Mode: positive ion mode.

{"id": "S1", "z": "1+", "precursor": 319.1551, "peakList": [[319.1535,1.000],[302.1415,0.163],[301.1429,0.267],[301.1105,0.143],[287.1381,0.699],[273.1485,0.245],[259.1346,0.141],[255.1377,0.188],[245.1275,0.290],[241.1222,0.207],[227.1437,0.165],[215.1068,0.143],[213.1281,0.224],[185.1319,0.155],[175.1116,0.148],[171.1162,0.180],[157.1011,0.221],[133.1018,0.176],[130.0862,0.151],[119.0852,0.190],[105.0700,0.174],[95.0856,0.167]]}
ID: Low-mass fragments fit 157.1011 C12H13+, 133.1018 C10H13+, 119.0852 C9H11+, 105.0700 C8H9+, 95.0856 C7H11+. Elutes at 6.5 min.

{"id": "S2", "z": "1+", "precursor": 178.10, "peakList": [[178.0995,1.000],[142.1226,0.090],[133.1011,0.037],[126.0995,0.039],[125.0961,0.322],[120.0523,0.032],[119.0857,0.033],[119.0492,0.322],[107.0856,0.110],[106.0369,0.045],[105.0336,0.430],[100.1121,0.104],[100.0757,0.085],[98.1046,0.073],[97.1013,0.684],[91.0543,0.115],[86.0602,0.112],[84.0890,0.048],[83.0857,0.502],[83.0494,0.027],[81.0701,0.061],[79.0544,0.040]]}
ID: Low-mass fragments fit 133.1011 C10H13+, 107.0856 C8H11+, 100.1121 C6H14N+, 97.1013 C7H13+, 86.0602 C4H8NO+, 83.0857 C6H11+. Elutes at 6.6 min.

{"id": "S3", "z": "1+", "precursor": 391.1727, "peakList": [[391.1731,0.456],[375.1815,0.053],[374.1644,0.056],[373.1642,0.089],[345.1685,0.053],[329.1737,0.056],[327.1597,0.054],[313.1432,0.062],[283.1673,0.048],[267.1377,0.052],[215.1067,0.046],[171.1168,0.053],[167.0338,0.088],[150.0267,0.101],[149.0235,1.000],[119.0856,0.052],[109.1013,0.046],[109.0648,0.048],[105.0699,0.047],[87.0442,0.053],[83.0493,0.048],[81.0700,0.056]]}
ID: Low-mass fragments fit 171.1168 C13H15+, 119.0856 C9H11+, 87.0442 C4H7O2+, 81.0700 C6H9+. Elutes at 6.7 min.

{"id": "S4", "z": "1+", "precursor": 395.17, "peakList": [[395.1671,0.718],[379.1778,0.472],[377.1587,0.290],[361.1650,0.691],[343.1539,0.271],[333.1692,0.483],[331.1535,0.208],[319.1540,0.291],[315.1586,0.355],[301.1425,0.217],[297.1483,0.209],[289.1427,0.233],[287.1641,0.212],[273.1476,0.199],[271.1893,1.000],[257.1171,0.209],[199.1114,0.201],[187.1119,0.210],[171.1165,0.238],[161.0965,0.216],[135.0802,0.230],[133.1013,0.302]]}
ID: Low-mass fragments fit 133.1013 C10H13+. Elutes at 6.6 min.

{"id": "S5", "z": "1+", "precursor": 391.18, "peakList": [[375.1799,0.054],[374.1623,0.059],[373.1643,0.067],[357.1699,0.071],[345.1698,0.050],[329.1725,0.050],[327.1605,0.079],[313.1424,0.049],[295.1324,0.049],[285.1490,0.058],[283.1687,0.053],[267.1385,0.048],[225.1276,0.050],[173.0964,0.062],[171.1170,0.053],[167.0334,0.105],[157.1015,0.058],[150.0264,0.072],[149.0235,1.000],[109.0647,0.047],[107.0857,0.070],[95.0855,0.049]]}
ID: Low-mass fragments fit 171.1170 C13H15+, 157.1015 C12H13+, 107.0857 C8H11+. Elutes at 6.6 min.

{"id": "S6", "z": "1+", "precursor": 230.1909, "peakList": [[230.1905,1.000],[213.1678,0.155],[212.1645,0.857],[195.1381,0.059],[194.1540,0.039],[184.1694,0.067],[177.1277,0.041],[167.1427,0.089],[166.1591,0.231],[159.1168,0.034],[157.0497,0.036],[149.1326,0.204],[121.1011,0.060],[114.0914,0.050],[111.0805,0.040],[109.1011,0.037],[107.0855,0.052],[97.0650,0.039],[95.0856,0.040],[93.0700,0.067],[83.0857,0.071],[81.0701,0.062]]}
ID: Low-mass fragments fit 149.1326 C11H17+, 121.1011 C9H13+, 107.0855 C8H11+, 93.0700 C7H9+, 83.0857 C6H11+, 81.0701 C6H9+. Elutes at 6.7 min.

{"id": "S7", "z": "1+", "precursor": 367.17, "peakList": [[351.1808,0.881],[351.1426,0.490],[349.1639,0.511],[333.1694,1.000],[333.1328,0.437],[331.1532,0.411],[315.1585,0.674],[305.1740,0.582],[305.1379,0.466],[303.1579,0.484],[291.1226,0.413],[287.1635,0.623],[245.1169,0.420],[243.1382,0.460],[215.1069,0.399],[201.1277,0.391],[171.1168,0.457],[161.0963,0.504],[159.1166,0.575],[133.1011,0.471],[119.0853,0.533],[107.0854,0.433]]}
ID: Reads as calcium adduct ion (CaC14H33NO5S+). Elutes at 6.7 min.

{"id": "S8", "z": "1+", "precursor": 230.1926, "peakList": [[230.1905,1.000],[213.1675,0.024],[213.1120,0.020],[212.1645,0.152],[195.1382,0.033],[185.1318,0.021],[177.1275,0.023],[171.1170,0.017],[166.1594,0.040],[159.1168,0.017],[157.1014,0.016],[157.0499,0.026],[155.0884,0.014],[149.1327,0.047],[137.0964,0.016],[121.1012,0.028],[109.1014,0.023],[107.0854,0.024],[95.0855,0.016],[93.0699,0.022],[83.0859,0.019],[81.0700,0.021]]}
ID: Low-mass fragments fit 157.1014 C12H13+, 83.0859 C6H11+. Elutes at 6.6 min.

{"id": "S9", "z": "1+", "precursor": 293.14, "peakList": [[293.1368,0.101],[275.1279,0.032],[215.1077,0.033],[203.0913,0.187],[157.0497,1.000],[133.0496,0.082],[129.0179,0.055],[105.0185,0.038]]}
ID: Unassigned. Elutes at 6.7 min.

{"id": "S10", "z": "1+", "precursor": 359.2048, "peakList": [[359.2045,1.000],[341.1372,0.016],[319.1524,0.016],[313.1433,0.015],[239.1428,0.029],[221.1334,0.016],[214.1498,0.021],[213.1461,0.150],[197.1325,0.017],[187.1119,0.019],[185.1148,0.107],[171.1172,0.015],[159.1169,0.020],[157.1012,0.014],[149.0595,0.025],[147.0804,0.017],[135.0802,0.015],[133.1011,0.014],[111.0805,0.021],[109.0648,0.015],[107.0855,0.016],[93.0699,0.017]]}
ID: Low-mass fragments fit 171.1172 C13H15+, 159.1169 C12H15+, 157.1012 C12H13+, 133.1011 C10H13+, 107.0855 C8H11+, 93.0699 C7H9+. Elutes at 6.5 min.

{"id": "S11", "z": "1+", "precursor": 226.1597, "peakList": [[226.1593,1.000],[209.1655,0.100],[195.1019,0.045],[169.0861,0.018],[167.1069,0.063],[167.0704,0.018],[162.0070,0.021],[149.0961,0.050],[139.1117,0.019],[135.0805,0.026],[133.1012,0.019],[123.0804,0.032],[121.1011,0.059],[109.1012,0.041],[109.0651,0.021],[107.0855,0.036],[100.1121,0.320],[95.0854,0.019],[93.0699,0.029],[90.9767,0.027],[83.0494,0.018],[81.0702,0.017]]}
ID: Low-mass fragments fit 133.1012 C10H13+, 121.1011 C9H13+, 107.0855 C8H11+, 95.0854 C7H11+, 93.0699 C7H9+, 81.0702 C6H9+. Elutes at 6.6 min.

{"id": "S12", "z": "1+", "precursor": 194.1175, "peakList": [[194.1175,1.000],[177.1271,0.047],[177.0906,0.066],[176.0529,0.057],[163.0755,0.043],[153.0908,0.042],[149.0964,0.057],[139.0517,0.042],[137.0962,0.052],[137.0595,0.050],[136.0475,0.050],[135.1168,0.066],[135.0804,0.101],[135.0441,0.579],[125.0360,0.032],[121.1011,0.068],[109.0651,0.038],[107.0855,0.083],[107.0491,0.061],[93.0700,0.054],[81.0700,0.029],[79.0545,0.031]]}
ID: Low-mass fragments fit 135.1168 C10H15+, 121.1011 C9H13+, 107.0855 C8H11+, 93.0700 C7H9+, 79.0545 C6H7+. Elutes at 6.5 min.

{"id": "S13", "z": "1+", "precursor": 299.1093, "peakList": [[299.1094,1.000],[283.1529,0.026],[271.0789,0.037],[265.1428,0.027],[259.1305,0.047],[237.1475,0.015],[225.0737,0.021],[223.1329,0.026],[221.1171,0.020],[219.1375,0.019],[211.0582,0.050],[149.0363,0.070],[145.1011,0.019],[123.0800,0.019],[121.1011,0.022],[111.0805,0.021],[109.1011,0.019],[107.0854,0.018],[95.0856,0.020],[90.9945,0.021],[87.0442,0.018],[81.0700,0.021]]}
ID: Low-mass fragments fit 145.1011 C11H13+, 121.1011 C9H13+, 109.1011 C8H13+, 107.0854 C8H11+, 95.0856 C7H11+, 87.0442 C4H7O2+, 81.0700 C6H9+. Elutes at 6.7 min.

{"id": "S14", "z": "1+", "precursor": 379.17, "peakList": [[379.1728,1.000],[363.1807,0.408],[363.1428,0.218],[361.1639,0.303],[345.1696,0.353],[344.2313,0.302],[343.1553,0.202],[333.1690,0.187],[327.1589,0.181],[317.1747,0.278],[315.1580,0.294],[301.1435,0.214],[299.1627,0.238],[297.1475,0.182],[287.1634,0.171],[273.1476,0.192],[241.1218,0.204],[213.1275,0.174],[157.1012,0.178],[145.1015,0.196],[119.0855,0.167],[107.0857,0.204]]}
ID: Reads as calcium adduct ion (CaC15H33NO5S+). Elutes at 6.7 min.

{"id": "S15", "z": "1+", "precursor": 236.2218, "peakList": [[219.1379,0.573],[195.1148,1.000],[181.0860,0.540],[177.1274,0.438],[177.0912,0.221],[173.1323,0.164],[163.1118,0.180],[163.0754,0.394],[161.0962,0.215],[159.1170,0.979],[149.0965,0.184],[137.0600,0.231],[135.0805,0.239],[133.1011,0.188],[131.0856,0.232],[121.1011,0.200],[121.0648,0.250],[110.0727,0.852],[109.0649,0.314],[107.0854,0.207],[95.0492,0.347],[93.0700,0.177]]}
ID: Not annotated. Elutes at 6.7 min.

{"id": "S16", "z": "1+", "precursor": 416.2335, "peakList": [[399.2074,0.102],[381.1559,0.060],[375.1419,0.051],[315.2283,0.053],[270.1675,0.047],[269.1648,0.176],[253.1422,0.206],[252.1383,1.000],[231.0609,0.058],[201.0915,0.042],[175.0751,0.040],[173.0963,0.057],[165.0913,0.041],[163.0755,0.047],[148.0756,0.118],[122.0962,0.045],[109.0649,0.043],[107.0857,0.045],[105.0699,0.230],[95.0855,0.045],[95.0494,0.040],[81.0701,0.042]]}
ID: Low-mass fragments fit 105.0699 C8H9+. Elutes at 6.5 min.

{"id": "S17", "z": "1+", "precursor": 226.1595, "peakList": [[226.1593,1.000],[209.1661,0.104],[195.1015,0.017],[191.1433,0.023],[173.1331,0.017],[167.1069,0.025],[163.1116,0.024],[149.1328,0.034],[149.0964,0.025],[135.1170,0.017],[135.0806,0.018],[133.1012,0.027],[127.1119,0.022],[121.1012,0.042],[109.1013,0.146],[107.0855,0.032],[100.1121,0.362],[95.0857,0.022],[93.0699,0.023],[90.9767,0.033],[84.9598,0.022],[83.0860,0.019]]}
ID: Low-mass fragments fit 133.1012 C10H13+, 121.1012 C9H13+, 107.0855 C8H11+, 95.0857 C7H11+, 93.0699 C7H9+. Elutes at 6.7 min.

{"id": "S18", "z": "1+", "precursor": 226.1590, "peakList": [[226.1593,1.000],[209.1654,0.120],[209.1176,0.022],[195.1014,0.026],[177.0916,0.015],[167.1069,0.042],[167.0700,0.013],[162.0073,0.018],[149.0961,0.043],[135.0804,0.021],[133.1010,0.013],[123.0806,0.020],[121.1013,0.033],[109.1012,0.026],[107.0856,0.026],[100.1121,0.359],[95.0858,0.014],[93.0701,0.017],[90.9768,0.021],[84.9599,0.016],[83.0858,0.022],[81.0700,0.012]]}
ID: Low-mass fragments fit 121.1013 C9H13+, 107.0856 C8H11+. Elutes at 6.5 min.

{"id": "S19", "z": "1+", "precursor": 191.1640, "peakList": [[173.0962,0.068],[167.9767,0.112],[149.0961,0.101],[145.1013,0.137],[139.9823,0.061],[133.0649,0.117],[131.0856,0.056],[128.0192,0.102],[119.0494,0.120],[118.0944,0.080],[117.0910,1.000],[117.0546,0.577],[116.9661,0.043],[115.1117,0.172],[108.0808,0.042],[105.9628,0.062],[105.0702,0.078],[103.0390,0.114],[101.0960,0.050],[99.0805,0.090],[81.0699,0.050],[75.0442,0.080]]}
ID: Low-mass fragments fit 75.0442 C3H7O2+. Elutes at 6.7 min.

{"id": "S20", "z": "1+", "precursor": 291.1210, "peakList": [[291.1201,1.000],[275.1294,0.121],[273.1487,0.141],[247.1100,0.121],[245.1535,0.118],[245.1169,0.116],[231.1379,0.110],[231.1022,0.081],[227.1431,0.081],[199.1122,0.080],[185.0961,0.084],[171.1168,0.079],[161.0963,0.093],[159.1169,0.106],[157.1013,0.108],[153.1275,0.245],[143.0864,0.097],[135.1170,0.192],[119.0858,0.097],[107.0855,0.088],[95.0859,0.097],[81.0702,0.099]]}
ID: Low-mass fragments fit 171.1168 C13H15+, 159.1169 C12H15+, 157.1013 C12H13+, 135.1170 C10H15+, 119.0858 C9H11+, 107.0855 C8H11+, 95.0859 C7H11+, 81.0702 C6H9+. Elutes at 6.5 min.

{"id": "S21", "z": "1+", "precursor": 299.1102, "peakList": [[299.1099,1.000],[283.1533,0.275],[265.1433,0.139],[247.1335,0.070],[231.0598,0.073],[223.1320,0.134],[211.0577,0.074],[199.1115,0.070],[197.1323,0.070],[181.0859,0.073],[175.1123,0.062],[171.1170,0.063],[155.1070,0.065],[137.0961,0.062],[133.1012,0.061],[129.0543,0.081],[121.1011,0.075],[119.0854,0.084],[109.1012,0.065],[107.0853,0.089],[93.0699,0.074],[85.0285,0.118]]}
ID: Low-mass fragments fit 171.1170 C13H15+, 133.1012 C10H13+, 121.1011 C9H13+, 119.0854 C9H11+, 109.1012 C8H13+, 107.0853 C8H11+, 93.0699 C7H9+, 85.0285 C4H5O2+. Elutes at 6.5 min.

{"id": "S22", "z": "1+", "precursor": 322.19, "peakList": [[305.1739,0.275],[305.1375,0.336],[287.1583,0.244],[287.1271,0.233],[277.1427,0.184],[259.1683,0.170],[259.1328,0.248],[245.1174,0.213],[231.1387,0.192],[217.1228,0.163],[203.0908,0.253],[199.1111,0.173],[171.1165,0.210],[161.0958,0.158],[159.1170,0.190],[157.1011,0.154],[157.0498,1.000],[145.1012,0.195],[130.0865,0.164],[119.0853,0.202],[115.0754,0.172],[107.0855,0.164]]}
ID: Low-mass fragments fit 159.1170 C12H15+, 157.1011 C12H13+, 145.1012 C11H13+, 119.0853 C9H11+, 107.0855 C8H11+. Elutes at 6.7 min.

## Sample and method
Source given for the study: environmental samples
Acquired on: Q Exactive
Preparation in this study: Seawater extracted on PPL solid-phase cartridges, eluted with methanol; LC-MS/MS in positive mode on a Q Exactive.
Material: seawater dissolved organic matter
Method: positive mode
Extract: PPL solid-phase extraction
Dataset: Marine DOM Hawaii K-Bay Survey
